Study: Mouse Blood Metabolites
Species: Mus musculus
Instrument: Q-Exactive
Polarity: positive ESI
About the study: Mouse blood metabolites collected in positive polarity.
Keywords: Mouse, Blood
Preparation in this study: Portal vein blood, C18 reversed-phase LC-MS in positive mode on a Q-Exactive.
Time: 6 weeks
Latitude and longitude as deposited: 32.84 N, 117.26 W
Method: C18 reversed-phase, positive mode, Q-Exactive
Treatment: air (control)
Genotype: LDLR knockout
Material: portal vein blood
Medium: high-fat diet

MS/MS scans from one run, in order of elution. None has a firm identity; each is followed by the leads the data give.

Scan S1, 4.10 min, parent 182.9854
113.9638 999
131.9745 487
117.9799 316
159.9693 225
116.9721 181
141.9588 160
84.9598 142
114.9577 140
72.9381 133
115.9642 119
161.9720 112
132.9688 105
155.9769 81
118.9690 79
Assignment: Reads as inorganic or metal-containing ion. Confidence 0.80.

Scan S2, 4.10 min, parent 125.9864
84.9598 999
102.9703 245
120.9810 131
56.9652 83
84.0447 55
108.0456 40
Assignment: Reads as calcium adduct ion (CaC3H4NO2+). Confidence 0.65.

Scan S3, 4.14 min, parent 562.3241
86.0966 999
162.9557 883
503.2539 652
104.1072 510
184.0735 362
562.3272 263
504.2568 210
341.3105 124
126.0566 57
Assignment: Likely the lipid LPC 18:0 (C26H54NO7P, [M+K]+). Confidence 0.76.
Peak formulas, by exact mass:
  562.3272: C26H54KNO7P+ precursor
  503.2539: C23H45KO7P+
  341.3105: C24H39N+•
  162.9557: C2H5KO4P+
  104.1072: C5H14NO+
  86.0966: C5H12N+

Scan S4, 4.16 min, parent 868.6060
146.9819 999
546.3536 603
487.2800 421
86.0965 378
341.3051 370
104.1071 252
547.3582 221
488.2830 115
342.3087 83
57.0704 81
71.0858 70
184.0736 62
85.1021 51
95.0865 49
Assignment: Low-mass fragments fit 104.1071 C5H14NO+, 86.0965 C5H12N+, 85.1021 C6H13+, 71.0858 C5H11+, 57.0704 C4H9+. Commonly read as 104.1071 (choline), though other structures fit. No formula scored well. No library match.

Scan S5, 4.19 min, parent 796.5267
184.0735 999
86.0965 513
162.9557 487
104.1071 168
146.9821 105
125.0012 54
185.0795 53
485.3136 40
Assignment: Low-mass fragments fit 104.1071 C5H14NO+, 86.0965 C5H12N+. Commonly read as 104.1071 (choline), though other structures fit. No formula scored well. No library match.

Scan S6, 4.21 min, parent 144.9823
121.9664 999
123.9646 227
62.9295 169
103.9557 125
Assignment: Reads as inorganic or metal-containing ion. Confidence 0.80.

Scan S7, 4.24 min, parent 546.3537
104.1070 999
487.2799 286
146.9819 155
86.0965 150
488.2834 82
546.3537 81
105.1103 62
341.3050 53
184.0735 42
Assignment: C26H54NNaO7P+; most likely C26H54NO7P as [M+Na]+. No structure assigned. Class: Glycerophospholipids. Confidence 0.99.
Peak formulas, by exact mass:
  546.3537: C26H54NNaO7P+ precursor
  487.2799: C23H45NaO7P+
  341.3050: C21H41O3+
  146.9819: C2H5NaO4P+
  104.1070: C5H14NO+
  86.0965: C5H12N+

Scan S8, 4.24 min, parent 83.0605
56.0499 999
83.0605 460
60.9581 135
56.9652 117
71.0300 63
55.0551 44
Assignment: [M+H]+ of C4H6N2; best candidate, uncertain: Fomepizole, Cc1cn[nH]c1. Class: Azoles. Confidence 0.50.
Structure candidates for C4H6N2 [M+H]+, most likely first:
  Fomepizole, Cc1cn[nH]c1 0.50
  4-methylimidazole, Cc1cnc[nH]1 0.07
  other 0.43
Peak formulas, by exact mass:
  83.0605: C4H7N2+ precursor
  56.0499: C3H6N+

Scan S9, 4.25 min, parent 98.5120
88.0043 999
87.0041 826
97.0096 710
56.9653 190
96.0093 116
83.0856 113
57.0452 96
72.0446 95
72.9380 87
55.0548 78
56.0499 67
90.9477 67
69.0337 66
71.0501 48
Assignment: No formula scored well. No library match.

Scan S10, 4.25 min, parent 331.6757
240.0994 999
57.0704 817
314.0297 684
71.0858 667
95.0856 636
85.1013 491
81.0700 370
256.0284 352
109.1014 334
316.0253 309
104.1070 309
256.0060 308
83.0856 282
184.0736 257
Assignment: Low-mass fragments fit 109.1014 C8H13+, 104.1070 C5H14NO+, 95.0856 C7H11+, 85.1013 C6H13+, 83.0856 C6H11+, 81.0700 C6H9+, 71.0858 C5H11+, 57.0704 C4H9+. Commonly read as 104.1070 (choline), though other structures fit. No formula scored well. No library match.

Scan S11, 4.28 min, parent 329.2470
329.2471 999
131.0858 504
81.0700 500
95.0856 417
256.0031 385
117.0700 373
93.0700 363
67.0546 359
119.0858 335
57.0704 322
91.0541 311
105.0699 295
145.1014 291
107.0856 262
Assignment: C20H34NaO2+; most likely C20H34O2 as [M+Na]+. No structure assigned. Confidence 0.73.
Peak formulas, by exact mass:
  329.2471: C20H34NaO2+ precursor
  145.1014: C11H13+
  131.0858: C10H11+
  119.0858: C9H11+
  117.0700: C9H9+
  107.0856: C8H11+
  105.0699: C8H9+
  95.0856: C7H11+
  93.0700: C7H9+
  91.0541: C7H7+
  81.0700: C6H9+
  67.0546: C5H7+
  57.0704: C4H9+

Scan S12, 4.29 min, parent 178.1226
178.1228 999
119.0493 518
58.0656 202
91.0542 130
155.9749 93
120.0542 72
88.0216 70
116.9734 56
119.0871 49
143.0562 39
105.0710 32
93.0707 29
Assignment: Ion formula C11H16NO+; adduct and structure open. A better scan would help confirm this. Confidence 0.97.
Structure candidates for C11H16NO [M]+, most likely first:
  trimethyl(phenacyl)azanium, C[N+](C)(C)CC(=O)c1ccccc1 0.20
  (3-formylphenyl)methyl-trimethylazanium, C[N+](C)(C)Cc1cccc(C=O)c1 0.16
  (2-formylphenyl)methyl-trimethylazanium, C[N+](C)(C)Cc1ccccc1C=O 0.15
  (4-formylphenyl)methyl-trimethylazanium, C[N+](C)(C)Cc1ccc(C=O)cc1 0.03
  other 0.46
Peak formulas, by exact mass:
  178.1228: C11H16NO+ precursor
  119.0493: C8H7O+
  105.0710: C8H9+
  93.0707: C7H9+
  91.0542: C7H7+
  58.0656: C3H8N+

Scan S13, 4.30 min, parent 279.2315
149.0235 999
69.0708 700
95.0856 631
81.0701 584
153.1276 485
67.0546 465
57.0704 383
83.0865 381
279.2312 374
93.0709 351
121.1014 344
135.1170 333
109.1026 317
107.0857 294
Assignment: Ion formula C18H31O2+; adduct and structure open. Class: Fatty Acyls. Confidence 1.00.
Peak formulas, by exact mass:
  279.2312: C18H31O2+ precursor
  153.1276: C10H17O+
  135.1170: C10H15+
  121.1014: C9H13+
  107.0857: C8H11+
  95.0856: C7H11+
  93.0709: C7H9+
  83.0865: C6H11+
  81.0701: C6H9+
  69.0708: C5H9+
  67.0546: C5H7+
  57.0704: C4H9+

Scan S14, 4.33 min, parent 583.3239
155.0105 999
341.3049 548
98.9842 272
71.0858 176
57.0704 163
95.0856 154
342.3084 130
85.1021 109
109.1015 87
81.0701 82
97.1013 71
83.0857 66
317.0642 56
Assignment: Likely the lipid LPI 18:0 (C27H53O12P, [M+H-H2O]+). Confidence 0.80.
Peak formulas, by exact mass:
  341.3049: C21H41O3+
  155.0105: C3H8O5P+
  109.1015: C8H13+
  98.9842: H4O4P+
  97.1013: C7H13+
  95.0856: C7H11+
  85.1021: C6H13+
  83.0857: C6H11+
  81.0701: C6H9+
  71.0858: C5H11+
  57.0704: C4H9+

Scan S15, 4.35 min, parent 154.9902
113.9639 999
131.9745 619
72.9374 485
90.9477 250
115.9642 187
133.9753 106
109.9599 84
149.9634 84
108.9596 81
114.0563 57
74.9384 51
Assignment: Reads as inorganic or metal-containing ion. Confidence 0.80.
